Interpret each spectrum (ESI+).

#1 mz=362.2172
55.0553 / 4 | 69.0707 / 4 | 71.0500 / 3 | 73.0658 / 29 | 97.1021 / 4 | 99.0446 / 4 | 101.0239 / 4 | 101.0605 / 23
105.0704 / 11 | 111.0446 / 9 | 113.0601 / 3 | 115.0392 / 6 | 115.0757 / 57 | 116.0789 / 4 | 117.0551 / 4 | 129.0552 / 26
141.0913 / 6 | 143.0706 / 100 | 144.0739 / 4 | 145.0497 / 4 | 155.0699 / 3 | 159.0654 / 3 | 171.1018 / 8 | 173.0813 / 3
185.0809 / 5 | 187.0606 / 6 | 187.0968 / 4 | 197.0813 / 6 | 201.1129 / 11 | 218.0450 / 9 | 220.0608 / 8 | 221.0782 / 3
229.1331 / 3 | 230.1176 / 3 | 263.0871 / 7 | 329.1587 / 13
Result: Tentative formulas, best first: C17H32NO7+ 0.60. Assuming C17H32NO7+: fragment formulas: 201.1129 C10H17O4+, 197.0813 C10H13O4+, 187.0968 C9H15O4+, 187.0606 C8H11O5+, 185.0809 C9H13O4+, 171.1018 C9H15O3+, 145.0497 C6H9O4+, 141.0913 C8H13O2+, 129.0552 C6H9O3+, 115.0757 C6H11O2+, 115.0392 C5H7O3+, 111.0446 C6H7O2+, 105.0704 C8H9+, 101.0605 C5H9O2+, 101.0239 C4H5O3+, 73.0658 C4H9O+, 55.0553 C4H7+. tR 7.4 min.

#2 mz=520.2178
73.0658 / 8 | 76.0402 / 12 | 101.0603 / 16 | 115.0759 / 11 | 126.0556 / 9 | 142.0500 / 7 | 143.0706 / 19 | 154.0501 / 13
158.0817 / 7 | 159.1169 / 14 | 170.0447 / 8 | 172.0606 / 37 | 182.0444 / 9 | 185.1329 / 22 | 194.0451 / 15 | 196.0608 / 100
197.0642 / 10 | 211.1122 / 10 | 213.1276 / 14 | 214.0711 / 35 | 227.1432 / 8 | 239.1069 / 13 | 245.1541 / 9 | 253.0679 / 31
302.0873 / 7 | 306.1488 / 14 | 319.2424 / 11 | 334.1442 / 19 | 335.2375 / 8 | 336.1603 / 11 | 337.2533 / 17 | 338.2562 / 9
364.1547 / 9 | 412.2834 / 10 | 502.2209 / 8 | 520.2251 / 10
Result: Ion C26H34NO10+, likely [M+H]+ of C26H33NO10; structure open. This scan alone may not settle the call. Confidence 0.71. tR 7.4 min.
Annotated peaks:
73.0658 = C4H9O+
76.0402 = C2H6NO2+
101.0603 = C5H9O2+
115.0759 = C6H11O2+
126.0556 = C6H8NO2+
142.0500 = C6H8NO3+
154.0501 = C7H8NO3+
158.0817 = C7H12NO3+
159.1169 = C12H15+
170.0447 = C7H8NO4+
172.0606 = C7H10NO4+
182.0444 = C8H8NO4+
185.1329 = C14H17+
194.0451 = C9H8NO4+
196.0608 = C9H10NO4+
211.1122 = C15H15O+
213.1276 = C15H17O+
214.0711 = C9H12NO5+
227.1432 = C16H19O+
239.1069 = C16H15O2+
245.1541 = C16H21O2+
302.0873 = C12H16NO8+
306.1488 = C20H20NO2+
334.1442 = C18H22O6+•
335.2375 = C24H31O+
336.1603 = C21H22NO3+
520.2251 = precursor

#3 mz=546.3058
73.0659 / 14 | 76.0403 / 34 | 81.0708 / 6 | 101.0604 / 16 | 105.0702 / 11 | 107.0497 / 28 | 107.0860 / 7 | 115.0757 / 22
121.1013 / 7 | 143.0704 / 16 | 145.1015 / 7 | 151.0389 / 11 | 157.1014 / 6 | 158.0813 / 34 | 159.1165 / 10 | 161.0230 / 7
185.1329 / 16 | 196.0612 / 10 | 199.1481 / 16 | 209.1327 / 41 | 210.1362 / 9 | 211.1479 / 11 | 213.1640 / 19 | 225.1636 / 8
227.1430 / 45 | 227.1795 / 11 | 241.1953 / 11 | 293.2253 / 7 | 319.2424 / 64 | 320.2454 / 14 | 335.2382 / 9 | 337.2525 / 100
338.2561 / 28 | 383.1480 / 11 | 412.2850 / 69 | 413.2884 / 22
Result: Tentative composition C30H44NO8+. Confidence 0.56. tR 7.4 min.
Annotated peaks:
73.0659 = C4H9O+
76.0403 = C2H6NO2+
81.0708 = C6H9+
101.0604 = C5H9O2+
105.0702 = C8H9+
107.0497 = C7H7O+
107.0860 = C8H11+
115.0757 = C6H11O2+
121.1013 = C9H13+
145.1015 = C11H13+
151.0389 = C8H7O3+
157.1014 = C12H13+
158.0813 = C7H12NO3+
159.1165 = C12H15+
161.0230 = C9H5O3+
185.1329 = C14H17+
196.0612 = C9H10NO4+
199.1481 = C15H19+
209.1327 = C16H17+
211.1479 = C16H19+
213.1640 = C16H21+
225.1636 = C17H21+
227.1430 = C16H19O+
227.1795 = C17H23+
241.1953 = C18H25+
319.2424 = C24H31+
335.2382 = C24H31O+
337.2525 = C24H33O+
412.2850 = C26H38NO3+

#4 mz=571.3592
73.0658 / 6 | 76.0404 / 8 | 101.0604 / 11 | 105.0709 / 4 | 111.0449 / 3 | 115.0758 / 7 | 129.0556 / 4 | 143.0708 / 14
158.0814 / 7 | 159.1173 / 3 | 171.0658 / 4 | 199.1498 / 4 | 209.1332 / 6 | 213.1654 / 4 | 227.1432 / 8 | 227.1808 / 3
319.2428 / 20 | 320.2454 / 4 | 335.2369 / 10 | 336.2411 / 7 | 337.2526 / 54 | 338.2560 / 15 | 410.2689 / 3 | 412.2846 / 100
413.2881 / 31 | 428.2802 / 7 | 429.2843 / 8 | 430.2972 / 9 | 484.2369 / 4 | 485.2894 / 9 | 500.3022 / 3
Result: Tentative composition C29H51N2O9+. Confidence 0.75. tR 7.5 min.
Annotated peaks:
73.0658 = C4H9O+
76.0404 = C2H6NO2+
101.0604 = C5H9O2+
115.0758 = C6H11O2+
158.0814 = C7H12NO3+
209.1332 = C16H17+
213.1654 = C16H21+
227.1432 = C16H19O+
336.2411 = C16H34NO6+
412.2846 = C26H38NO3+
428.2802 = C26H38NO4+
430.2972 = C26H40NO4+

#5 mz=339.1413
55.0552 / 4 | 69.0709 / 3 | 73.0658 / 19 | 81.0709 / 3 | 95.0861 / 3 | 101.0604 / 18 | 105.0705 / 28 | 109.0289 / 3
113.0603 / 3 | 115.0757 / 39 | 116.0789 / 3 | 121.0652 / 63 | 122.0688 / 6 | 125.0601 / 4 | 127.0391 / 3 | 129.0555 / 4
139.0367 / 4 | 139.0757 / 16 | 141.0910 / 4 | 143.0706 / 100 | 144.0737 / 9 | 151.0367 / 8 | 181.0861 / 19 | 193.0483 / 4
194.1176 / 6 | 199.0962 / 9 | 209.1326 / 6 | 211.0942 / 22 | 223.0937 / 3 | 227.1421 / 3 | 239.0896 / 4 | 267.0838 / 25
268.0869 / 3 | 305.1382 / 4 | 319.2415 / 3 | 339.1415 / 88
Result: Small ions: 105.0705 C8H9+, 101.0604 C5H9O2+, 73.0658 C4H9O+. Tentative formulas, best first: C15H24NaO7+ 0.18. tR 7.4 min.

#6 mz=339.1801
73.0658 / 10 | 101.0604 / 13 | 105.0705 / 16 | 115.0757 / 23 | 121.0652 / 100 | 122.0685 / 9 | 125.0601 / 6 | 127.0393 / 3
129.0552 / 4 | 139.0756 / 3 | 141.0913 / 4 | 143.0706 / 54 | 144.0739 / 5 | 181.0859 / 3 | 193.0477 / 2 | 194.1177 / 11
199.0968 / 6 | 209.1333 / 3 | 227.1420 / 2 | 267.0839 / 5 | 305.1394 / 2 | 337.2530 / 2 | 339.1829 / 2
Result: Small ions: 105.0705 C8H9+, 101.0604 C5H9O2+, 73.0658 C4H9O+. Tentative formulas, best first: C18H27O6+ 0.45. tR 7.4 min.

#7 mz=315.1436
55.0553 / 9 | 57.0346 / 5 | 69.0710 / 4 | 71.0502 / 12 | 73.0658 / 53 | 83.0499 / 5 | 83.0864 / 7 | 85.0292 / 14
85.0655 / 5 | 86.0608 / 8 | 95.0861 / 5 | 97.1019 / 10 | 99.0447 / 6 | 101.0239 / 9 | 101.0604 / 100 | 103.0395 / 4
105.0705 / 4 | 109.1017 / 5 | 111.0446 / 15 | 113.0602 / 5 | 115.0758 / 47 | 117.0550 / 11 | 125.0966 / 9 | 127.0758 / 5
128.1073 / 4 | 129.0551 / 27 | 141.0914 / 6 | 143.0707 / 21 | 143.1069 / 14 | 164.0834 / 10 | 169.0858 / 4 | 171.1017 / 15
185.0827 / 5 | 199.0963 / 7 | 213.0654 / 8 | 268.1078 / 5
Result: Tentative formulas, best first: C15H23O7+ 0.77. Top candidate: [M+H]+ of C15H22O7. Assuming C15H23O7+: main product ions: 199.0963 C10H15O4+, 185.0827 C9H13O4+, 171.1017 C9H15O3+, 169.0858 C9H13O3+, 143.1069 C8H15O2+, 141.0914 C8H13O2+, 129.0551 C6H9O3+, 127.0758 C7H11O2+, 125.0966 C8H13O+, 117.0550 C5H9O3+, 115.0758 C6H11O2+, 113.0602 C6H9O2+, 111.0446 C6H7O2+, 109.1017 C8H13+, 105.0705 C8H9+, 103.0395 C4H7O3+, 101.0604 C5H9O2+, 101.0239 C4H5O3+, 99.0447 C5H7O2+, 97.1019 C7H13+, 95.0861 C7H11+, 85.0655 C5H9O+, 85.0292 C4H5O2+, 83.0864 C6H11+, 83.0499 C5H7O+, 73.0658 C4H9O+, 71.0502 C4H7O+, 69.0710 C5H9+, 57.0346 C3H5O+, 55.0553 C4H7+. tR 7.4 min.

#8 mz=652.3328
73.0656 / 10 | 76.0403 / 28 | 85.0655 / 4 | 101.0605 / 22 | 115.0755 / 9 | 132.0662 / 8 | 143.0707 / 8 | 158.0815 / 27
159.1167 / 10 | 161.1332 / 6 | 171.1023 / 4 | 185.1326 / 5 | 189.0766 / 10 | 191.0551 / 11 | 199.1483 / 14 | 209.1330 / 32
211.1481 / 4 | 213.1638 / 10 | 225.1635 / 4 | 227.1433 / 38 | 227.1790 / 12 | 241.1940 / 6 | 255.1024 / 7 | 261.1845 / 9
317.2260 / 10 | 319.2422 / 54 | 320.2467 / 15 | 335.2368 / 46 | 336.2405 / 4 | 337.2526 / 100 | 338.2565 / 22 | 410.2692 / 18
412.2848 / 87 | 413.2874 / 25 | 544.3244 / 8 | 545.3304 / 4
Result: Small ions: 161.1332 C12H17+, 159.1167 C12H15+, 132.0662 C5H10NO3+, 101.0605 C5H9O2+, 76.0403 C2H6NO2+, 73.0656 C4H9O+. Tentative formulas, best first: C33H50NO12+ 0.24. tR 7.5 min.

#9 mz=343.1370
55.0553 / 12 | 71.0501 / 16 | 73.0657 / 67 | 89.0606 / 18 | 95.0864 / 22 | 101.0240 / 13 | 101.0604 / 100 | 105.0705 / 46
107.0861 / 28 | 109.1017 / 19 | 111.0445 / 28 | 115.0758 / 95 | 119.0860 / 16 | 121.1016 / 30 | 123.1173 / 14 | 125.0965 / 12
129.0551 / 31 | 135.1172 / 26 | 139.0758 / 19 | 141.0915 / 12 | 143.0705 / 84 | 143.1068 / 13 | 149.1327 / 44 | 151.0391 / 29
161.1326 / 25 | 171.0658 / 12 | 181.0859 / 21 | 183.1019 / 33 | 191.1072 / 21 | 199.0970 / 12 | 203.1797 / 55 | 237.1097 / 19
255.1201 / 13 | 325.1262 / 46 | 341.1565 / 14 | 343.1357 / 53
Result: Tentative composition C14H24NaO8+. Another ion of the same compound would help confirm this. Confidence 0.81. tR 7.4 min.
Annotated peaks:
55.0553 = C4H7+
71.0501 = C4H7O+
73.0657 = C4H9O+
89.0606 = C4H9O2+
95.0864 = C7H11+
101.0240 = C4H5O3+
101.0604 = C5H9O2+
105.0705 = C8H9+
107.0861 = C8H11+
109.1017 = C8H13+
111.0445 = C6H7O2+
115.0758 = C6H11O2+
119.0860 = C9H11+
121.1016 = C9H13+
123.1173 = C9H15+
125.0965 = C8H13O+
129.0551 = C6H9O3+
135.1172 = C10H15+
139.0758 = C8H11O2+
141.0915 = C8H13O2+
143.1068 = C8H15O2+
149.1327 = C11H17+
151.0391 = C8H7O3+
161.1326 = C12H17+
171.0658 = C8H11O4+
181.0859 = C10H13O3+
183.1019 = C10H15O3+
191.1072 = C12H15O2+
199.0970 = C10H15O4+
237.1097 = C11H18NaO4+
255.1201 = C11H20NaO5+ (loss of C3H4O3)
325.1262 = C14H22NaO7+ (loss of H2O)
343.1357 = precursor

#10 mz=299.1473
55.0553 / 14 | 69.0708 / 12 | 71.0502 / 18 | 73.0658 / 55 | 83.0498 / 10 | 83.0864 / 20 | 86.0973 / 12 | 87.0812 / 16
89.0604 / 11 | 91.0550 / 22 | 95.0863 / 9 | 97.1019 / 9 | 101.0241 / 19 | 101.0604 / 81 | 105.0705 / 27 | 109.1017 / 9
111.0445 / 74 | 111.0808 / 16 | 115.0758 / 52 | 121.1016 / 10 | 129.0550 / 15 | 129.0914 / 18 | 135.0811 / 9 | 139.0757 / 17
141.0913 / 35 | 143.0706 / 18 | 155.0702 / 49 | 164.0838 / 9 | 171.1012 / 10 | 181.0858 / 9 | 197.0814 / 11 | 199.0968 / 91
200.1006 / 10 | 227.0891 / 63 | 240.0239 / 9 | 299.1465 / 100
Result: Small ions: 121.1016 C9H13+, 109.1017 C8H13+, 105.0705 C8H9+, 101.0604 C5H9O2+, 101.0241 C4H5O3+, 97.1019 C7H13+, 95.0863 C7H11+, 91.0550 C7H7+, 89.0604 C4H9O2+, 87.0812 C5H11O+, 86.0973 C5H12N+, 83.0864 C6H11+, 83.0498 C5H7O+, 73.0658 C4H9O+, 71.0502 C4H7O+, 69.0708 C5H9+, 55.0553 C4H7+. Commonly read as 91.0550 (benzyl or tropylium), though other structures fit. tR 7.4 min.

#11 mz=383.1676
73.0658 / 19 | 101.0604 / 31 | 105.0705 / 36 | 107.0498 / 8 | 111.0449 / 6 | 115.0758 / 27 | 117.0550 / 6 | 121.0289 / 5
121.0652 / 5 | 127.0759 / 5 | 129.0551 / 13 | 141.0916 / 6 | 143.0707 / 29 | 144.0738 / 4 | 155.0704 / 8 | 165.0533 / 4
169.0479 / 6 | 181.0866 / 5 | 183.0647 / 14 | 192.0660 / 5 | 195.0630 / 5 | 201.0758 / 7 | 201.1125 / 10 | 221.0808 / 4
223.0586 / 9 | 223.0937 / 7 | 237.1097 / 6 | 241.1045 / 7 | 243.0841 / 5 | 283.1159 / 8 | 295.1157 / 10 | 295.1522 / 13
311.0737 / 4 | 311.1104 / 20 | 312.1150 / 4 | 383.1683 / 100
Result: Mass differences fit C6H10O4 to 237.1097. Small ions: 117.0550 C5H9O3+, 111.0449 C6H7O2+, 107.0498 C7H7O+, 105.0705 C8H9+, 101.0604 C5H9O2+, 73.0658 C4H9O+. Tentative formulas, best first: C17H28NaO8+ 0.17. tR 7.5 min.

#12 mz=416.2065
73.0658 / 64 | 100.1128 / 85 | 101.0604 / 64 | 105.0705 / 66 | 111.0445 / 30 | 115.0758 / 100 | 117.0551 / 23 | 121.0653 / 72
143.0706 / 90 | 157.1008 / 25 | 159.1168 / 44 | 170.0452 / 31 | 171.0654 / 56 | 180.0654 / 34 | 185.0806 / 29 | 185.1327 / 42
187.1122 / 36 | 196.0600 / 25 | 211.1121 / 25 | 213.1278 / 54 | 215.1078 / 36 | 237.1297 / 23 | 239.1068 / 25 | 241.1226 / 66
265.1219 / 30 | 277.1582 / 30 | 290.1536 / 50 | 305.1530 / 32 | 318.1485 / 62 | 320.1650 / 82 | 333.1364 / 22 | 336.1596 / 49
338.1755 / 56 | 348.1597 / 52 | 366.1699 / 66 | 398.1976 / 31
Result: [M+H]+ of C23H29NO6; a weak lead is CC=C(C=C(C)C=C(C)C=CC=C(C)C(=O)C1C(=O)NC2(O)CCOC12)C(=O)OC or something close to it. Confidence 0.51. tR 7.4 min.
Annotated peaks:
73.0658 = C4H9O+
100.1128 = C6H14N+
101.0604 = C5H9O2+
105.0705 = C8H9+
111.0445 = C6H7O2+
115.0758 = C6H11O2+
117.0551 = C5H9O3+
121.0653 = C8H9O+
157.1008 = C12H13+
159.1168 = C12H15+
170.0452 = C7H8NO4+
171.0654 = C8H11O4+
180.0654 = C9H10NO3+
185.0806 = C9H13O4+
185.1327 = C14H17+
187.1122 = C13H15O+
196.0600 = C9H10NO4+
211.1121 = C15H15O+
213.1278 = C15H17O+
215.1078 = C14H15O2+
237.1297 = C17H17O+
239.1068 = C16H15O2+
241.1226 = C16H17O2+
265.1219 = C18H17O2+
277.1582 = C20H21O+
290.1536 = C20H20NO+
305.1530 = C21H21O2+
318.1485 = C21H20NO2+ (loss of C2H10O4)
320.1650 = C21H22NO2+ (loss of C2H8O4)
333.1364 = C18H21O6+ (loss of C5H9N)
336.1596 = C21H22NO3+ (loss of C2H8O3)
338.1755 = C21H24NO3+ (loss of C2H6O3)
348.1597 = C22H22NO3+ (loss of CH8O3)
366.1699 = C22H24NO4+ (loss of CH6O2)
398.1976 = C23H28NO5+ (loss of H2O)
Candidates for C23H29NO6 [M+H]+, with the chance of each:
CC=C(C=C(C)C=C(C)C=CC=C(C)C(=O)C1C(=O)NC2(O)CCOC12)C(=O)OC (0.20)
none of these (0.80)

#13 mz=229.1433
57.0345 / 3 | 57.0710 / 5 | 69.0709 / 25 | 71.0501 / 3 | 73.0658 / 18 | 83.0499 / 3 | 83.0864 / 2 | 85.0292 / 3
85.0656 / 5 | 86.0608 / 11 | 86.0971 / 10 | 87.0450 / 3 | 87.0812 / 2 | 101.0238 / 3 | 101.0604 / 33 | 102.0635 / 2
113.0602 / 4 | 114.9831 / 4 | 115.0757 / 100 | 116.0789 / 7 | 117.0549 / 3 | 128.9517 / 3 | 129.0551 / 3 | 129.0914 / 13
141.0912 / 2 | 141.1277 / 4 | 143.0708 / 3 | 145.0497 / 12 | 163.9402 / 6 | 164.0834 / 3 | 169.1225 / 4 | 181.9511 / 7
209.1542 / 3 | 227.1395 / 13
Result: The ion is C12H21O4+. This scan alone may not settle the call. Confidence 0.96. tR 7.4 min.
Annotated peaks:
57.0710 = C4H9+
69.0709 = C5H9+
73.0658 = C4H9O+
85.0656 = C5H9O+
101.0604 = C5H9O2+
115.0757 = C6H11O2+
129.0914 = C7H13O2+
145.0497 = C6H9O4+ (loss of C6H12)
169.1225 = C10H17O2+ (loss of C2H4O2)

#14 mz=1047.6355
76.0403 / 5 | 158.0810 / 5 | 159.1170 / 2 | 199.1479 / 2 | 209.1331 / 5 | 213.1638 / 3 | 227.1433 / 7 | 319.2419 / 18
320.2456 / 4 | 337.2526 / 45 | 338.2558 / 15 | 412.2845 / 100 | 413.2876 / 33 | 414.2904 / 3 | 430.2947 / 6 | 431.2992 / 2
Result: Tentative composition C56H91N2O16+. Confidence 0.72. tR 7.4 min.
Annotated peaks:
76.0403 = C2H6NO2+
158.0810 = C7H12NO3+
209.1331 = C16H17+
227.1433 = C16H19O+
319.2419 = C24H31+
337.2526 = C24H33O+
412.2845 = C26H38NO3+
Candidates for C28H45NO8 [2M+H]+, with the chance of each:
CC(CCC(=O)NCC(=O)O)C1CCC2C3C(O)CC4CC(OC(=O)CO)CCC4(C)C3CC(O)C12C (in silico) (0.16)
none of these (0.84)

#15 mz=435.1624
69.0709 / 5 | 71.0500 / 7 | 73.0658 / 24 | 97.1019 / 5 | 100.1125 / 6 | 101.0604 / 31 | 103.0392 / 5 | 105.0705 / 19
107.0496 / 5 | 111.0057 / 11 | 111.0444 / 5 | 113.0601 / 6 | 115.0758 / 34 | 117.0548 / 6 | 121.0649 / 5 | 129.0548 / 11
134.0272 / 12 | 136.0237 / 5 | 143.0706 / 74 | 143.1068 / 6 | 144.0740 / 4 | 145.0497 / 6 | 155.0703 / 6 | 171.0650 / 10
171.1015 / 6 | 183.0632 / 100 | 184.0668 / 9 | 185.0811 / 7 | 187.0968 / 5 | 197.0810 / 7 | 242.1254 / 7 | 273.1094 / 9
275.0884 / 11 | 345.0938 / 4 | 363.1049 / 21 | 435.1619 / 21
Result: Small ions: 117.0548 C5H9O3+, 105.0705 C8H9+, 101.0604 C5H9O2+, 100.1125 C6H14N+, 73.0658 C4H9O+, 71.0500 C4H7O+. Tentative formulas, best first: C18H31N2O6S2+ 0.10. tR 7.4 min.

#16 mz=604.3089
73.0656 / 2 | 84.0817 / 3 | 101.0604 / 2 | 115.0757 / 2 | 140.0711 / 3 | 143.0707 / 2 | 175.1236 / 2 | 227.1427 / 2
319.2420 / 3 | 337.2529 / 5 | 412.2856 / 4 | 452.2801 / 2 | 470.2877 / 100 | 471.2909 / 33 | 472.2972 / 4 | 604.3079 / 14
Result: Ion C30H47NNaO10+, likely [M+Na]+ of C30H47NO10; structure open. Confidence 0.75. tR 7.4 min.
Annotated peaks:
470.2877 = C26H41NNaO5+
604.3079 = precursor
Candidates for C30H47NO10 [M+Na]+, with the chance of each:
CC(CCC(=O)NCC(=O)O)C1CCC2C3C(O)CC4CC(OC(=O)C(O)CC(=O)O)CCC4(C)C3CC(O)C12C (in silico) (0.13)
none of these (0.87)

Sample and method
Organism: Fusarium fujikuroi
Mass spectrometer: Q Exactive
Sample: treatment: conditioned medium of R. solanacearum ΔrmyA mutant (no ralsolamycin); medium: high-nitrogen ICI medium (60 mM NH4NO3); material: culture extract
Data set: Fusarium
